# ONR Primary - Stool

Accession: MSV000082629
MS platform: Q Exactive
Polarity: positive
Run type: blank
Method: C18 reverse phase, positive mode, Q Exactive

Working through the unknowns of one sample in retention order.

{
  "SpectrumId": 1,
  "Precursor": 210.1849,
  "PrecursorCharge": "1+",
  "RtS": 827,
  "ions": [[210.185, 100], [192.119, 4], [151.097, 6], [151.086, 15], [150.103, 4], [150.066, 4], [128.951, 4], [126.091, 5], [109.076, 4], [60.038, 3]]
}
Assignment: Not annotated.

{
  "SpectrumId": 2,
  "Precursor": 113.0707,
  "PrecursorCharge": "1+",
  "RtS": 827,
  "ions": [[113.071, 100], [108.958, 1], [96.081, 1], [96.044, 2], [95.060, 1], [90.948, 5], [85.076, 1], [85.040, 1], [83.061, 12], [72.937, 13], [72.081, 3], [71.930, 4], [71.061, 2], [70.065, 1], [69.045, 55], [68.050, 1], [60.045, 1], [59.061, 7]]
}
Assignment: C5H9N2O+; most likely C5H8N2O as [M+H]+. No structure assigned. (p = 0.90).
Annotated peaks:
  59.061 C2H7N2+
  69.045 C3H5N2+
  83.061 C4H7N2+
  113.071 precursor
Ranked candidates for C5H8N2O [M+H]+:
  10% OCCn1ccnc1
  90% something else

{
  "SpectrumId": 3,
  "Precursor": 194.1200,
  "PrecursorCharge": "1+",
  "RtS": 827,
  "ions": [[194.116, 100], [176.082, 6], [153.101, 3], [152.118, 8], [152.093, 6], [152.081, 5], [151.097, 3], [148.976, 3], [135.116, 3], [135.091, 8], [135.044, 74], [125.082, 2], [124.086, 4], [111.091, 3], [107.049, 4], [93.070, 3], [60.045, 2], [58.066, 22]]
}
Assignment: Not annotated.

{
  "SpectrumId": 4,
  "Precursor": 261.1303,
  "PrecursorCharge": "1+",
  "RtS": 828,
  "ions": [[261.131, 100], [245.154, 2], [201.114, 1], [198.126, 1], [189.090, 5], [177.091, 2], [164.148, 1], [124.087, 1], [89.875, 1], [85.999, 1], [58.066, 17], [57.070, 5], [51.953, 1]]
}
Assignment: Unknown.

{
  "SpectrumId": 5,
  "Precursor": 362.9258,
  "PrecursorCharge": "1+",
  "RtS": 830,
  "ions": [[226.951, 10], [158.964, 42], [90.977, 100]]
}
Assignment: Reads as salt cluster ion (C5H5O10Na6+). (p = 0.94)

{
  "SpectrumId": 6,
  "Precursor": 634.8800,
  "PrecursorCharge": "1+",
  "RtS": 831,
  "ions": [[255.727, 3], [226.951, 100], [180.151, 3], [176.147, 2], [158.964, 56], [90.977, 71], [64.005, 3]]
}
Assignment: Likely inorganic or metal-containing ion. (p = 0.80)

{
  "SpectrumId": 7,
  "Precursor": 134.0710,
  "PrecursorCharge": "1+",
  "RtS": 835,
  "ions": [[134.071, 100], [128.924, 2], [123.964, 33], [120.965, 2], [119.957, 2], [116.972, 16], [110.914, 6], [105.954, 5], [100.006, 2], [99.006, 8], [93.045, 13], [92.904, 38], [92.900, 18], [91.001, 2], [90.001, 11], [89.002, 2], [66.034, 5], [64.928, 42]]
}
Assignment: Likely inorganic or metal-containing ion. (p = 0.80)

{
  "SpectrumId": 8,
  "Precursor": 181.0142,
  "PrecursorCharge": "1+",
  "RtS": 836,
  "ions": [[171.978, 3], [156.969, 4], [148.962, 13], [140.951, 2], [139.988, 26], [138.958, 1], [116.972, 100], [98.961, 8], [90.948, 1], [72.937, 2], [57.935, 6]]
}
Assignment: Likely inorganic or metal-containing ion. (p = 0.80)
